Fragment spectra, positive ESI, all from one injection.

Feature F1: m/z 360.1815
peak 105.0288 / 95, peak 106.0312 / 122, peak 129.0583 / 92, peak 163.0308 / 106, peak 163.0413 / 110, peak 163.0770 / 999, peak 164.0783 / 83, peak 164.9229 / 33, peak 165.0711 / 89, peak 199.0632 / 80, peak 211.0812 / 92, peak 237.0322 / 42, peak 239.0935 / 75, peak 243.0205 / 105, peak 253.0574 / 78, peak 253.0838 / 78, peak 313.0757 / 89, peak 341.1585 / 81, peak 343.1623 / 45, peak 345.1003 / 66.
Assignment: Ion formula probably C20H26NO5+. A better scan would help confirm this. (p = 0.87). Eluted at 1.7 min.
Annotated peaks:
- 239.0935 C12H15O5+
- 165.0711 C13H9+
- 163.0770 C10H11O2+
Possible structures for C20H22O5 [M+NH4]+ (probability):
- 24% Di(propylene glycol) dibenzoate, CC(COCC(C)OC(=O)c1ccccc1)OC(=O)c1ccccc1
- 76% not listed

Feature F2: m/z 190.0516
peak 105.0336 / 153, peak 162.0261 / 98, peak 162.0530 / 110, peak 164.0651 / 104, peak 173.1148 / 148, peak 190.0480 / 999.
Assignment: Ion formula probably C10H8NO3+. A better scan would help confirm this. Eluted at 1.9 min.

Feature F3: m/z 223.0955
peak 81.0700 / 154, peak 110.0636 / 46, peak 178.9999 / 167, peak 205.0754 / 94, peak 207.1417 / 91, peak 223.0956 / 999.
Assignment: Ion formula probably C10H16NaO4+. A better scan would help confirm this. Eluted at 1.9 min.

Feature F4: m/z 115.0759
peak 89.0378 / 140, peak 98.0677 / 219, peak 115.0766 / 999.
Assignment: Ion formula probably C6H11O2+. A better scan would help confirm this. Eluted at 1.9 min.

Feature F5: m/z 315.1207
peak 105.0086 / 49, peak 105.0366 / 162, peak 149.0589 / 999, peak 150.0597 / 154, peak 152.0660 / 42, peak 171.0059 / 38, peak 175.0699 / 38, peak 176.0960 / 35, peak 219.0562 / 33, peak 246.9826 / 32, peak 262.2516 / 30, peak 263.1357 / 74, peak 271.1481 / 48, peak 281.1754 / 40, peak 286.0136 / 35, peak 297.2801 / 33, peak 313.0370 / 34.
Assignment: [M+H]+ of C18H18O5, probably Diethylene glycol dibenzoate, O=C(OCCOCCOC(=O)c1ccccc1)c1ccccc1. A better scan would help confirm this. (p = 0.87). Eluted at 1.9 min.
Annotated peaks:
- 149.0589 C9H9O2+ (piece *CCOC(=O)c1ccccc1)
Possible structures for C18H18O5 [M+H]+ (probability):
- 87% Diethylene glycol dibenzoate, O=C(OCCOCCOC(=O)c1ccccc1)c1ccccc1
- 13% not listed

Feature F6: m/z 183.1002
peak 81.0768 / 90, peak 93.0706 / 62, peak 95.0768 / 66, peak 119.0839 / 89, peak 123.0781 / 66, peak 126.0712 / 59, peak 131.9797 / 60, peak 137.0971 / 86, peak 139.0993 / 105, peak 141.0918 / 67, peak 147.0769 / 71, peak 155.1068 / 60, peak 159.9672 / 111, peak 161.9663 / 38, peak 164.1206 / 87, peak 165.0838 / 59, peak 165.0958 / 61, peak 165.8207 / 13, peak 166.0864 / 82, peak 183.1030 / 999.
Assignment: Composition C10H15O3+; not identified further. A better scan would help confirm this. Eluted at 1.9 min.

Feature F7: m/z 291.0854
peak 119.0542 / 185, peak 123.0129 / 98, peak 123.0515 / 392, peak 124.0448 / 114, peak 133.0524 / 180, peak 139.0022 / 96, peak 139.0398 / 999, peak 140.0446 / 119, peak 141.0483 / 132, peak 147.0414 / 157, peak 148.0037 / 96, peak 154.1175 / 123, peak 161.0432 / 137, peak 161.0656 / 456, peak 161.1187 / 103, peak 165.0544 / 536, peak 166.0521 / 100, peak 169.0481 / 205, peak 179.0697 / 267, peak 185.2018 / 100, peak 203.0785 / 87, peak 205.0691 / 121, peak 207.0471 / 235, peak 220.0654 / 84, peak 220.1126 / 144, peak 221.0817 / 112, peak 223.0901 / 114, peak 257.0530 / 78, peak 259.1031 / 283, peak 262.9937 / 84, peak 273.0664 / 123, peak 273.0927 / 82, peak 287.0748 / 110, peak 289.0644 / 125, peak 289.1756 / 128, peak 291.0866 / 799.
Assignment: Ion formula probably C15H15O6+. Eluted at 2.0 min.

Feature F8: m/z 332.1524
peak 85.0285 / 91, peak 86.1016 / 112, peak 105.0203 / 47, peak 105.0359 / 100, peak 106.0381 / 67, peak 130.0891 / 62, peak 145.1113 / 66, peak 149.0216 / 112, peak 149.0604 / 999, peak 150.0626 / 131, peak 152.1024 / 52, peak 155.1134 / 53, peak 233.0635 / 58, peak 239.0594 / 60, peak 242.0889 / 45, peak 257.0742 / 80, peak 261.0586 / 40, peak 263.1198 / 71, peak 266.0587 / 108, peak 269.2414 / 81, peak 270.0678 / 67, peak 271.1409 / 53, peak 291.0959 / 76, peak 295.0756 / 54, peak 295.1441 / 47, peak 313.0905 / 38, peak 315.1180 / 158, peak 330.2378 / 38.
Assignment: [M+NH4]+ of C18H18O5, probably Diethylene glycol dibenzoate, O=C(OCCOCCOC(=O)c1ccccc1)c1ccccc1. A better scan would help confirm this. (p = 0.76). Eluted at 2.0 min.
Annotated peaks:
- 149.0604 C9H9O2+ (piece *CCOC(=O)c1ccccc1)
- 149.0216 C8H5O3+
- 85.0285 C4H5O2+
Possible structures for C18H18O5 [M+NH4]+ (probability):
- 76% Diethylene glycol dibenzoate, O=C(OCCOCCOC(=O)c1ccccc1)c1ccccc1
- 24% not listed

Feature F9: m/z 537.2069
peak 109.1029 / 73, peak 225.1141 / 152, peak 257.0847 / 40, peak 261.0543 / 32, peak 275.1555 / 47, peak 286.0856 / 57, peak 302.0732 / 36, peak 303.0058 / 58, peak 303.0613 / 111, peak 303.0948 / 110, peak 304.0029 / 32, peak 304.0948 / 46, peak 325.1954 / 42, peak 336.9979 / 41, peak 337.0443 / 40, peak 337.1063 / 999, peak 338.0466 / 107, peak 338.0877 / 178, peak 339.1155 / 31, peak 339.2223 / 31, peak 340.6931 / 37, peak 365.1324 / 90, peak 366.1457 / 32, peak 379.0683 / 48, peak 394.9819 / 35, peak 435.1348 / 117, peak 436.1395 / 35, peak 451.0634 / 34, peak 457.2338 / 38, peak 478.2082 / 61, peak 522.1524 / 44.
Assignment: By mass alone: 109.1029 C8H13+. No confident formula. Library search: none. Eluted at 2.0 min.

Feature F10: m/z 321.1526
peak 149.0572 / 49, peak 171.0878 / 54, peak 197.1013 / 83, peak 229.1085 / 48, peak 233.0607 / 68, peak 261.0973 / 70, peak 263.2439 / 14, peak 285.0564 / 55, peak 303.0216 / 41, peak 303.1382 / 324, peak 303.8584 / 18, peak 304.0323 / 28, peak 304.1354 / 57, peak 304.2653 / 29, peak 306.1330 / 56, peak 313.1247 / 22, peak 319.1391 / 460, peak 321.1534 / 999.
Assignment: Tentative formulas, best first: C18H25O3S+ (47% of fragment height). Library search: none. Eluted at 2.0 min.

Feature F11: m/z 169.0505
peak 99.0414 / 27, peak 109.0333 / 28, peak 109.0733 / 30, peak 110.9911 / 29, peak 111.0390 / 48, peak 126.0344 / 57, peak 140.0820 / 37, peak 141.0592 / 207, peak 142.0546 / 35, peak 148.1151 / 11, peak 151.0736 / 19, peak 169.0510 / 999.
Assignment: Ion formula probably C8H9O4+. Eluted at 2.0 min.

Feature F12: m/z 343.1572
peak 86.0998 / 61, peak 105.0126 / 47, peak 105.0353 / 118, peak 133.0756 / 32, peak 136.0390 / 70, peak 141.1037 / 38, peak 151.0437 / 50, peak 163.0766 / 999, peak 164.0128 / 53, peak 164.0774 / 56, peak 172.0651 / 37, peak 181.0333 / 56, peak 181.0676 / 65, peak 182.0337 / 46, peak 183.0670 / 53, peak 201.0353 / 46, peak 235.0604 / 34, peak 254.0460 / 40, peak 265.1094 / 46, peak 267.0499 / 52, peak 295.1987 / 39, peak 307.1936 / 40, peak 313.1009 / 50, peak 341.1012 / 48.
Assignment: Tentatively Di(propylene glycol) dibenzoate, CC(COCC(C)OC(=O)c1ccccc1)OC(=O)c1ccccc1 or a related isomer (C20H22O5, [M+H]+). A better scan would help confirm this. (p = 0.68). Eluted at 2.1 min.
Annotated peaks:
- 265.1094 C14H17O5+
- 183.0670 C9H11O4+
- 163.0766 C10H11O2+
- 105.0353 C7H5O+
Possible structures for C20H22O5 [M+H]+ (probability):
- 44% Di(propylene glycol) dibenzoate, CC(COCC(C)OC(=O)c1ccccc1)OC(=O)c1ccccc1
- 6% 3-(3-benzoyloxypropoxy)propyl benzoate, O=C(OCCCOCCCOC(=O)c1ccccc1)c1ccccc1
- 6% 2-(2-benzoyloxypropoxy)propyl benzoate, CC(COC(=O)c1ccccc1)OCC(C)OC(=O)c1ccccc1
- 44% not listed

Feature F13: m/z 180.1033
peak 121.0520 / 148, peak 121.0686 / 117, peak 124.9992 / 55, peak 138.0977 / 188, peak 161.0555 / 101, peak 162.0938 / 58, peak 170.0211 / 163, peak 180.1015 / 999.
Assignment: Composition C10H14NO2+; not identified further. A better scan would help confirm this. Eluted at 2.1 min.

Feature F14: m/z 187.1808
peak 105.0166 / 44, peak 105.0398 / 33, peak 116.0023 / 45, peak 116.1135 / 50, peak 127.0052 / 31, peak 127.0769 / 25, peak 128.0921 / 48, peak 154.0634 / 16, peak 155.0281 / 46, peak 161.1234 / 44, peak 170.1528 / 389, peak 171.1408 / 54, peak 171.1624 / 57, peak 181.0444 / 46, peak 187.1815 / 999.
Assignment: Likely formula C10H22N2O ([M+H]+, ion C10H23N2O+). Likely class: Carboximidic acids and derivatives. A better scan would help confirm this. (p = 0.91). Eluted at 2.1 min.
Annotated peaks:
- 187.1815 C10H23N2O+ (precursor)
- 170.1528 C10H20NO+

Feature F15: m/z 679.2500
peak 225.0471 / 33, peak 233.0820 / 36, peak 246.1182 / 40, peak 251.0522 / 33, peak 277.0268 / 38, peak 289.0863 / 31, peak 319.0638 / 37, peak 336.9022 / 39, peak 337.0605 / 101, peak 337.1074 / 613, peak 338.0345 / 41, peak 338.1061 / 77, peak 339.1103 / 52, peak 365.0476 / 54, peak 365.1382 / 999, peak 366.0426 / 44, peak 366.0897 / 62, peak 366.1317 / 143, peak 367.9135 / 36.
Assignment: Ion formula probably C35H35N8O5S+. A better scan would help confirm this. (p = 0.54). Eluted at 2.1 min.
Possible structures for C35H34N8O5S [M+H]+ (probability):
- 17% [C-]#[N+]C(=Cc1cc2c(s1)-c1ccc(N(C)CCOC(=O)NCc3ccc(COc4nc(N)nc5nc[nH]c45)cc3)cc1C2(C)C)C(=O)OC
- 5% COC(=O)C(C#N)=Cc1cc2c(s1)-c1ccc(N(C)CCOC(=O)NCc3ccc(COc4nc(N)nc5nc[nH]c45)cc3)cc1C2(C)C
- 78% not listed

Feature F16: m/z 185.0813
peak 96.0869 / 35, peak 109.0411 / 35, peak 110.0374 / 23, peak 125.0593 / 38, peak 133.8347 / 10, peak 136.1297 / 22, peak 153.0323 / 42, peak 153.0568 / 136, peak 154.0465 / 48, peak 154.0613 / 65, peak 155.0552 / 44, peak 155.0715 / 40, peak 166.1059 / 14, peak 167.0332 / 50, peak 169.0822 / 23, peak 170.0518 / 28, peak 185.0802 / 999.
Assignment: Likely formula C9H12O4 ([M+H]+, ion C9H13O4+). Eluted at 2.2 min.

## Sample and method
Source: Homo sapiens
MS platform: maXis
Run details: extract: 80% methanol; method: reverse phase C18, positive ESI, maXis II; material: skin swab; treatment: decomposition of donor body outdoors; clinical group: deceased
Study: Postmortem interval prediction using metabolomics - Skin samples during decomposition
